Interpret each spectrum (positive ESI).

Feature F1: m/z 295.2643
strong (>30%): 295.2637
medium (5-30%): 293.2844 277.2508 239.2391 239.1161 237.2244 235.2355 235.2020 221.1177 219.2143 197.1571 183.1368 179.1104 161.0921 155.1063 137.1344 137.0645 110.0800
Ion formula probably C19H35O2+. Retention time: 9.9 min.

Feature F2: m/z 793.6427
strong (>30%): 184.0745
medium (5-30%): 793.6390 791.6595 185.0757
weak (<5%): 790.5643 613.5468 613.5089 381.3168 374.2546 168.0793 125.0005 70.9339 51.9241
Ion C43H90N2O8P+, likely [M+NH4]+ of C43H86NO8P; structure open. Estimated probability 0.89. Retention time: 9.7 min.
Peak formulas, by exact mass: 184.0745 C5H15NO4P+; 793.6390 precursor

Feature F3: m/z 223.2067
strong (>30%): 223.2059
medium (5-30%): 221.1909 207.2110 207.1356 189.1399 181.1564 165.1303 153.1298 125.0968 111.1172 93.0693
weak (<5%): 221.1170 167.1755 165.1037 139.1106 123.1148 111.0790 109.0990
Ion formula probably C15H27O+. Retention time: 9.1 min.

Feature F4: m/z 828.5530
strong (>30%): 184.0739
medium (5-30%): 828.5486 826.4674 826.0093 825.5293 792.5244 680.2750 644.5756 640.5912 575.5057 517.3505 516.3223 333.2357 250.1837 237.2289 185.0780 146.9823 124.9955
Ion C48H79NO8P+, likely [M+H]+ of C48H78NO8P; structure open. Estimated probability 0.93. Retention time: 9.6 min.
Peak formulas, by exact mass: 184.0739 C5H15NO4P+; 575.5057 C37H67O4+; 644.5756 C45H74NO+; 828.5486 precursor

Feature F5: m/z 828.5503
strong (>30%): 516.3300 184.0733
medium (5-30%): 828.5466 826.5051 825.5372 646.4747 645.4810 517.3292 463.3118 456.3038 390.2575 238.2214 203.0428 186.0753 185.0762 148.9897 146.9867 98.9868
Ion formula probably C48H79NO8P+. Estimated probability 0.85. Retention time: 9.6 min.
Peak formulas, by exact mass: 184.0733 C5H15NO4P+; 828.5466 precursor

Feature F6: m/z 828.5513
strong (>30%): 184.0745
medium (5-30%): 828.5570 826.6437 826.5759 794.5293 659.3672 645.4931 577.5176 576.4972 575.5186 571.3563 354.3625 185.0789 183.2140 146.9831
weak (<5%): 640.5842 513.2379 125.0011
Probably PC 40:9, C48H78NO8P, as [M+H]+. Estimated probability 0.75. Retention time: 9.7 min.
Peak formulas, by exact mass: 125.0011 C2H6O4P+; 146.9831 C4H4O4P+; 513.2379 C29H38O6P+; 571.3563 C34H52O5P+; 577.5176 C37H69O4+; 640.5842 C46H74N+; 645.4931 C43H65O4+; 659.3672 C37H56O8P+; 828.5570 precursor

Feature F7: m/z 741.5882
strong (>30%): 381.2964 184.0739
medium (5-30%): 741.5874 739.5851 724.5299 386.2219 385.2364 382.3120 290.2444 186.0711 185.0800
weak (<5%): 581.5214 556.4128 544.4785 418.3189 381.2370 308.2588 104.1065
Ion formula probably C42H82N2O6P+. Estimated probability 0.79. Retention time: 9.9 min.
Peak formulas, by exact mass: 104.1065 C5H14NO+; 184.0739 C5H15NO4P+; 308.2588 C19H34NO2+; 556.4128 C31H59NO5P+

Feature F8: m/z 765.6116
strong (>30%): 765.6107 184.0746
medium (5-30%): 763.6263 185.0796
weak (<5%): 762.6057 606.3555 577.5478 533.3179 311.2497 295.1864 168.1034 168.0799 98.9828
Tentatively the lipid PC 33:0 (C41H82NO8P, [M+NH4]+). Estimated probability 0.68. Retention time: 9.0 min.

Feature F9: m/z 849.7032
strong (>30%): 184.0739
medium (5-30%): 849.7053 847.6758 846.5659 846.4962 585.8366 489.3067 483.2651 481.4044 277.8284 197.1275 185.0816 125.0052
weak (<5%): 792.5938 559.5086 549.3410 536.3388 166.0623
Ion formula probably C47H98N2O8P+. Estimated probability 0.79. Retention time: 9.9 min.
Peak formulas, by exact mass: 166.0623 C5H13NO3P+; 184.0739 C5H15NO4P+; 185.0816 C9H13O4+; 197.1275 C10H17N2O2+; 481.4044 C26H58O5P+; 559.5086 C32H67N2O5+; 849.7053 precursor

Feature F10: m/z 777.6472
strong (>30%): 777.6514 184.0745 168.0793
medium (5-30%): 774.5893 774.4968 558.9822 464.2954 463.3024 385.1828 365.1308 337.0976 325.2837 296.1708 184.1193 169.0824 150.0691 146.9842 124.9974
Tentatively the lipid PC O-35:1 (C43H86NO7P, [M+NH4]+). A better scan would help confirm this. Estimated probability 0.60. Retention time: 9.5 min.
Peak formulas, by exact mass: 124.9974 C4HN2O3+; 146.9842 C4H4O4P+; 168.0793 C5H15NO3P+; 325.2837 C19H37N2O2+; 777.6514 precursor

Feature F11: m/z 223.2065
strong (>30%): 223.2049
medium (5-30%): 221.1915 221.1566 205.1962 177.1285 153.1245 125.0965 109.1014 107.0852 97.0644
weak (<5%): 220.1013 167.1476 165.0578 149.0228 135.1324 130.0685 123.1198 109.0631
Ion C15H27O+, likely [M+H]+ of C15H26O; structure open. Retention time: 8.9 min.

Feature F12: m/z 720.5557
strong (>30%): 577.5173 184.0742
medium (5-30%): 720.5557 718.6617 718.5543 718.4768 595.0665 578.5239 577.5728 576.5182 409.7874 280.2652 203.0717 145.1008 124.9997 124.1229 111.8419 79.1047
Ion formula probably C39H79NO8P+. Estimated probability 0.89. Retention time: 9.9 min.
Peak formulas, by exact mass: 124.9997 C2H6O4P+; 145.1008 C11H13+; 184.0742 C5H15NO4P+; 203.0717 C12H11O3+; 280.2652 C18H34NO+; 577.5173 C37H69O4+; 578.5239 C33H73NO4P+; 720.5557 precursor

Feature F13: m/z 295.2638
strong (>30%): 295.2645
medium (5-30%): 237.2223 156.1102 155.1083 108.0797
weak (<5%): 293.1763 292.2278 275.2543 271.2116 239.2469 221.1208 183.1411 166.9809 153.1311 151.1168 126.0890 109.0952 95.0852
Ion formula probably C19H35O2+. Retention time: 9.7 min.

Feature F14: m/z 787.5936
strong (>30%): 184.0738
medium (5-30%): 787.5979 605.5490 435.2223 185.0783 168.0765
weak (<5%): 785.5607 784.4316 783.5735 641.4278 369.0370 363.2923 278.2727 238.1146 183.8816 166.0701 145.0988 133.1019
Ion formula probably C43H84N2O8P+. Retention time: 9.9 min.
Peak formulas, by exact mass: 133.1019 C10H13+; 166.0701 C5H12NO5+; 184.0738 C5H15NO4P+; 787.5979 precursor

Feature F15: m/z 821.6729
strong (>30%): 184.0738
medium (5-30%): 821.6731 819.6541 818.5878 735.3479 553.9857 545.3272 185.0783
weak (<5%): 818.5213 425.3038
Ion formula probably C45H94N2O8P+. Estimated probability 0.82. Retention time: 9.0 min.
Peak formulas, by exact mass: 184.0738 C5H15NO4P+; 821.6731 precursor

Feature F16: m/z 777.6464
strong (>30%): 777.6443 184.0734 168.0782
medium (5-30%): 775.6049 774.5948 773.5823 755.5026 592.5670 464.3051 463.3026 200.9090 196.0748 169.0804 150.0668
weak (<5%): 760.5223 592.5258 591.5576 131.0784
Ion formula probably C43H90N2O7P+. A better scan would help confirm this. Estimated probability 0.74. Retention time: 10.1 min.
Peak formulas, by exact mass: 168.0782 C5H15NO3P+; 184.0734 C5H15NO4P+; 591.5576 C34H76N2O3P+; 592.5670 C38H74NO3+; 777.6443 precursor

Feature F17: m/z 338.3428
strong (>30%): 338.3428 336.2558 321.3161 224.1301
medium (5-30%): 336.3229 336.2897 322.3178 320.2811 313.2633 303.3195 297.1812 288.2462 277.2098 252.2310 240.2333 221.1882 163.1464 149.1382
Ion formula C22H44NO+; adduct and structure open. A better scan would help confirm this. Retention time: 9.1 min.

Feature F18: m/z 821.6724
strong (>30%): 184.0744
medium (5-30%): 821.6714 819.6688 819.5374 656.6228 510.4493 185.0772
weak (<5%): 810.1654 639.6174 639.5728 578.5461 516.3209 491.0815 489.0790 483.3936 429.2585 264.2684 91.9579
Ion formula probably C45H94N2O8P+. Estimated probability 0.62. Retention time: 9.5 min.
Peak formulas, by exact mass: 184.0744 C5H15NO4P+; 510.4493 C31H60NO4+

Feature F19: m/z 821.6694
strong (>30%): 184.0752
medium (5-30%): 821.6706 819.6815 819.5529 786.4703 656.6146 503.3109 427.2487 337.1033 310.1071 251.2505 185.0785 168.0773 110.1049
Ion formula probably C45H94N2O8P+. Estimated probability 0.62. Retention time: 9.0 min.
Peak formulas, by exact mass: 251.2505 C16H31N2+; 821.6706 precursor

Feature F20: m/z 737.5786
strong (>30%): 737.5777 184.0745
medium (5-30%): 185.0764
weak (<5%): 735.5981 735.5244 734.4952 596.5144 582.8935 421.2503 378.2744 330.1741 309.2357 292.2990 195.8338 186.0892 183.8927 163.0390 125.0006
Ion formula probably C39H82N2O8P+. Estimated probability 0.85. Retention time: 9.3 min.
Peak formulas, by exact mass: 184.0745 C5H15NO4P+; 737.5777 precursor

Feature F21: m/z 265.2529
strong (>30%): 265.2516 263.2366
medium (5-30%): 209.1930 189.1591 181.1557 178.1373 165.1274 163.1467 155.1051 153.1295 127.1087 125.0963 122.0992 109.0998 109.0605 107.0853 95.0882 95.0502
Ion formula probably C18H33O+. Retention time: 9.5 min.

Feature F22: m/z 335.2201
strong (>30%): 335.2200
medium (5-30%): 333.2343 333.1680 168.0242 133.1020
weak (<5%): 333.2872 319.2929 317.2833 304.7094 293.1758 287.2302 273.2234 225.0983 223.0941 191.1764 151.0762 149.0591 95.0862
Ion formula probably C18H32NaO4+. This spectrum alone may not be enough to confirm it. Retention time: 9.3 min.

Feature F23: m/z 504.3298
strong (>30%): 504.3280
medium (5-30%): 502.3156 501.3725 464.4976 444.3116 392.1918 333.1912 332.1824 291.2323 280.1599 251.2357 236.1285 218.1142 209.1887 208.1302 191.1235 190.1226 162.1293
Losses from the precursor: C2H4O2 to 444.3116. By mass alone: 162.1293 C11H16N+. No formula scored well. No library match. Retention time: 9.4 min.

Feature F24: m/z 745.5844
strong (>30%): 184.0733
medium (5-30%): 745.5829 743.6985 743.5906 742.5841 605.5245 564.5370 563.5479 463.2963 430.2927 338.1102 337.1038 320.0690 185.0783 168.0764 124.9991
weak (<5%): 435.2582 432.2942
Probably SM 36:2;O3, C41H81N2O7P, as [M+H]+. Estimated probability 0.83. Retention time: 9.6 min.
Peak formulas, by exact mass: 184.0733 C5H15NO4P+; 430.2927 C19H45NO7P+; 463.2963 C22H44N2O6P+; 564.5370 C36H70NO3+; 745.5829 precursor

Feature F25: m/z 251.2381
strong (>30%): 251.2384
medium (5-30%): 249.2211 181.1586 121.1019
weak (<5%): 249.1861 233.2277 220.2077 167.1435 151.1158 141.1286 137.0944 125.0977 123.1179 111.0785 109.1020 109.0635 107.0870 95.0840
Ion formula probably C17H31O+. Retention time: 9.1 min.

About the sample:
Species: Tunicata
MS platform: Bruker Maxis qTOF
Preparation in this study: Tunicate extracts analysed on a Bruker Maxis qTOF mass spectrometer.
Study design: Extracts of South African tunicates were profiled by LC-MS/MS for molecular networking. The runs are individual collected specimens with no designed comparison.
This injection: material: tunicate extract; setting: South Africa marine collection; method: Bruker Maxis qTOF
Title: South African Tunicate Collection
